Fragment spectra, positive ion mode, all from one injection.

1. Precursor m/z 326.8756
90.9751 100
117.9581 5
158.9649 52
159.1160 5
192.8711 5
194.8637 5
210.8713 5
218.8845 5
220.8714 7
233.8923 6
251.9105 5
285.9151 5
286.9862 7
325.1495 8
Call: Likely salt cluster ion: C2H4O4Cl2F3Na3K+. This scan alone may not settle the call. Retention 9.4 min.

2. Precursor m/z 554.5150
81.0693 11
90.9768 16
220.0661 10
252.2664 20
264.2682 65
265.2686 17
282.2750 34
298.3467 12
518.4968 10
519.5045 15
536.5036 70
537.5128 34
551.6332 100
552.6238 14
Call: Mass differences fit H2O to 536.5036. Assigned ions: 536.5036 C34H66NO3+, 298.3467 C20H44N+, 264.2682 C18H34N+, 81.0693 C6H9+. Composition C34H68NO4+; not identified further. Retention 9.4 min.

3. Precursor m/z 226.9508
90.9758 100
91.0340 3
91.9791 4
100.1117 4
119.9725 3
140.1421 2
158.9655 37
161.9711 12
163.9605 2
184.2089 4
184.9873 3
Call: Likely salt cluster ion: C3HO4F3Na3+. This scan alone may not settle the call. Retention 9.4 min.

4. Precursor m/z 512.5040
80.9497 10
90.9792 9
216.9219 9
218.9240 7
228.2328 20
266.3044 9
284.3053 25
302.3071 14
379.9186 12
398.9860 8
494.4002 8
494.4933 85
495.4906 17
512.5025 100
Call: Mass differences fit H2O to 494.4933. Main product ions: 494.4933 C32H64NO2+, 302.3071 C18H40NO2+, 228.2328 C14H30NO+. Probably Cer 32:0;O2, C32H65NO3, as [M+H]+. Retention 9.4 min.

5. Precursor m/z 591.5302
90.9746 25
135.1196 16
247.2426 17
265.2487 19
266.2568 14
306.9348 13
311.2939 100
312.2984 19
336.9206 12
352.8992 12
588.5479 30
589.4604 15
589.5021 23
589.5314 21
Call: Best ion formula, uncertain: C38H71O4+. This scan alone may not settle the call. Some main peaks are unassigned, so the spectrum may be mixed. Retention 9.4 min.

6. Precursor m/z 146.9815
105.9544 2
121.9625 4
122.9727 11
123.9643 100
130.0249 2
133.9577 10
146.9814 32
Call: Reads as inorganic or metal-containing ion. Retention 9.4 min.

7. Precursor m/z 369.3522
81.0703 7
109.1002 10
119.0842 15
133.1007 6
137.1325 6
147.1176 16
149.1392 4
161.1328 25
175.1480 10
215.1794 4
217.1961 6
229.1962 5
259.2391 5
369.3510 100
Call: Peaks explained: 161.1328 C12H17+, 147.1176 C11H15+. Likely Cholesterol, CC(C)CCCC(C)C1CCC2C3CC=C4CC(O)CCC4(C)C3CCC12C or a close isomer (C27H46O, [M+H-H2O]+). Class: Steroids and steroid derivatives. Retention 9.5 min.
Ranked candidates: Cholesterol, CC(C)CCCC(C)C1CCC2C3CC=C4CC(O)CCC4(C)C3CCC12C as [M+H-H2O]+: 16% | CC(C)CCCC(C)C1CCC2C3C=CC4=CCCCC4(C)C3CCC12C as [M+H]+: 10% | 5-beta-cholestan-3-beta,6-beta-diol, CC(C)CCCC(C)C1CCC2C3CC(O)C4CC(O)CCC4(C)C3CCC12C as [M+H-2H2O]+: 8% | CC(C)CCCC(C)C1CCC2C3C(CCC12C)C1(C)CCCC(O)C12CC32 as [M+H-H2O]+: 8% | other: 58%

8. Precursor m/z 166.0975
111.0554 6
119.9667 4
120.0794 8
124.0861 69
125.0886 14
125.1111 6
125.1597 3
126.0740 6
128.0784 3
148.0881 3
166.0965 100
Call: Mass differences fit C2H2O to 124.0861. Tentative formulas, best first: C8H12N3O+ (score 0.57, explains 42%). Top candidate: [M+H]+ of C8H11N3O. If C8H12N3O+: assigned ions: 148.0881 C8H10N3+, 124.0861 C6H10N3+, 111.0554 C5H7N2O+. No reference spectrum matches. Retention 9.5 min.

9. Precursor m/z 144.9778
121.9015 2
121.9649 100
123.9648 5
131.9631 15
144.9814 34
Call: Reads as inorganic or metal-containing ion. Retention 9.5 min.

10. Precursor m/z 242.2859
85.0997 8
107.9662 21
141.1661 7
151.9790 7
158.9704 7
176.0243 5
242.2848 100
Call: Best ion formula, uncertain: C16H36N+. This scan alone may not settle the call. Retention 9.5 min.

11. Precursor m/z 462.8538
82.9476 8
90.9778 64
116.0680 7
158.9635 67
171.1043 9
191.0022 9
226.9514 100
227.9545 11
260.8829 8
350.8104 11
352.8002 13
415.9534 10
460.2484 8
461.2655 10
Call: Reads as inorganic or metal-containing ion. Retention 9.6 min.

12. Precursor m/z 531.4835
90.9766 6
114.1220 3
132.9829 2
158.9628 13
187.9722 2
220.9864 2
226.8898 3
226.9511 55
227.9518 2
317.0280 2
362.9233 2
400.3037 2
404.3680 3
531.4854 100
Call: Best ion formula, uncertain: C32H64N2NaO2+. Another ion of the same compound would help confirm this. Retention 9.6 min.

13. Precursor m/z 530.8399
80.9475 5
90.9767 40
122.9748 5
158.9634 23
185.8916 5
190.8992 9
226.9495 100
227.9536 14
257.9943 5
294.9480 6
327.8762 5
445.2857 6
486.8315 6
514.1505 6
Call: Reads as inorganic or metal-containing ion. This scan alone may not settle the call. Retention 9.6 min.

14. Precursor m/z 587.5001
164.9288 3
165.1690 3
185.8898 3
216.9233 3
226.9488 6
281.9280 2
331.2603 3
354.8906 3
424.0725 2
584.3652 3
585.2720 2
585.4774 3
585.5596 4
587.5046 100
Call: Best ion formula, uncertain: C38H67O4+. This scan alone may not settle the call. Retention 9.7 min.

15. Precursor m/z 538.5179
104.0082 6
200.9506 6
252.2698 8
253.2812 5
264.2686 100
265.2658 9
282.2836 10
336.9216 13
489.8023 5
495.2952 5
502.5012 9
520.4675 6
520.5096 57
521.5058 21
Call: Mass differences fit H2O to 520.5096. Fragment formulas: 520.5096 C34H66NO2+, 264.2686 C18H34N+. Probably Cer 34:1;O2, C34H67NO3, as [M+H]+. Retention 9.7 min.

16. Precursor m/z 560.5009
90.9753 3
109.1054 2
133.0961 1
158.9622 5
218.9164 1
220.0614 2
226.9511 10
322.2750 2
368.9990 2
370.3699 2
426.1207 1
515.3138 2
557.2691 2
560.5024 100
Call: Best ion formula, uncertain: C36H66NO3+. This scan alone may not settle the call. Retention 9.7 min.

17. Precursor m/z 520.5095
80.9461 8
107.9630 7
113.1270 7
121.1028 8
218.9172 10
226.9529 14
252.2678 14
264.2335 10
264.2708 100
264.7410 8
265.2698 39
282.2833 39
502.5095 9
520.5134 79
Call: Composition C34H66NO2+; not identified further. Retention 9.8 min.

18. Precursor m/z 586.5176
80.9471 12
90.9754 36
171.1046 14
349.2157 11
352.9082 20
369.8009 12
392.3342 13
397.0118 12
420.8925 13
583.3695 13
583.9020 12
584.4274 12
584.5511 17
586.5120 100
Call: Composition C36H69NNaO3+; not identified further. Another ion of the same compound would help confirm this. Some main peaks are unassigned, so the spectrum may be mixed. Retention 9.8 min.

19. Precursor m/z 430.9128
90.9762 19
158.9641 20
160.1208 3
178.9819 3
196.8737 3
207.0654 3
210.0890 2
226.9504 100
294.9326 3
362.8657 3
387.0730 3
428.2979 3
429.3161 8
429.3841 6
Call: Reads as inorganic or metal-containing ion. Retention 9.8 min.

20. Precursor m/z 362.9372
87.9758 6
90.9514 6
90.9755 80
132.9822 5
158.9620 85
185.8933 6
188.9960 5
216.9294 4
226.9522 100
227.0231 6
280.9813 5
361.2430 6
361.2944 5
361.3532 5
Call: Reads as inorganic or metal-containing ion. Retention 9.9 min.

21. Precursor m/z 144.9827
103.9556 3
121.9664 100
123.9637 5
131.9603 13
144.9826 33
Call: Reads as inorganic or metal-containing ion. Retention 9.9 min.

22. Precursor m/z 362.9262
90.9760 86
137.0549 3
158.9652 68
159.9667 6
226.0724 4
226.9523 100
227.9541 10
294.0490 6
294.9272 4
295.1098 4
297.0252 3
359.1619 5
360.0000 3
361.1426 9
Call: Reads as inorganic or metal-containing ion. Retention 9.9 min.

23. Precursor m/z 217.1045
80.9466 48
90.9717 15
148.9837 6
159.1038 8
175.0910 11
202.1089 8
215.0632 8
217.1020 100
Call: Reads as inorganic or metal-containing ion. This scan alone may not settle the call. Retention 9.9 min.

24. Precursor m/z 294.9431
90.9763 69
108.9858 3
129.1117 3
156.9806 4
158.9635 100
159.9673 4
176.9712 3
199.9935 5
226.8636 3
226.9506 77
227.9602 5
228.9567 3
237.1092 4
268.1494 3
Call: Likely salt cluster ion: C4O4F6Na3+. Retention 9.9 min.

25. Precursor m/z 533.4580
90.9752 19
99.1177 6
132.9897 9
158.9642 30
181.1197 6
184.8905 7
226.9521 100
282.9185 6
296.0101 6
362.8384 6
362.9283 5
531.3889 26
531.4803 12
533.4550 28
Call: Best ion formula, uncertain: C32H62NaO4+. Another ion of the same compound would help confirm this. Some main peaks are unassigned, so the spectrum may be mixed. Retention 10.0 min.

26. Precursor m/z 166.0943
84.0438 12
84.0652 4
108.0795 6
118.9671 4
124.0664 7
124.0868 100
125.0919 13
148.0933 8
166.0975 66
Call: Best ion formula, uncertain: C10H13O2+. What was isolated is the M+1 isotope of that ion. Retention 10.0 min.

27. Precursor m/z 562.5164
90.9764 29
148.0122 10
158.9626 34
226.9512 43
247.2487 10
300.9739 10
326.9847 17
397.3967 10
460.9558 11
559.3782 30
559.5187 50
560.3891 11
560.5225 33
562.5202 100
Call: Composition C36H68NO3+; not identified further. This scan alone may not settle the call. Some main peaks are unassigned, so the spectrum may be mixed. Retention 10.0 min.

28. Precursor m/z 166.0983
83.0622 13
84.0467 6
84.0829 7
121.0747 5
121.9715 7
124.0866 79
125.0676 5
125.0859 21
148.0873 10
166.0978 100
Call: Mass differences fit H2O to 148.0873, C2H2O to 124.0866. C8H12N3O+; most likely C8H11N3O as [M+H]+. No structure assigned. This scan alone may not settle the call. Retention 10.0 min.
Ranked candidates for C8H11N3O [M+H]+: N-(2,5-dimethylpyrimidin-4-yl)acetamide, CC(=O)Nc1nc(C)ncc1C (in silico): 6% | CC(=O)Nc1cnc(C)nc1C (in silico): 5% | 1-(4,6-dimethyl-1,3,5-triazin-2-yl)propan-2-one, CC(=O)Cc1nc(C)nc(C)n1: 3% | other: 86%

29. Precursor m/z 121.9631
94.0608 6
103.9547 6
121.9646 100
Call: Reads as inorganic or metal-containing ion. This scan alone may not settle the call. Retention 10.0 min.

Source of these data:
Source: Homo sapiens
MS platform: impact
Preparation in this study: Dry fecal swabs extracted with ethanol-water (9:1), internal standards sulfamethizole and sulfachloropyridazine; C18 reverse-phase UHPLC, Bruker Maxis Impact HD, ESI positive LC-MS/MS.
Extract: ethanol-water (9:1)
Clinical group: healthy
Material: feces
Time: day 2
Method: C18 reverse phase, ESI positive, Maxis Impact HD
Data set: Malawi Legume Study
Keywords: Stool, metabolomics
Accession: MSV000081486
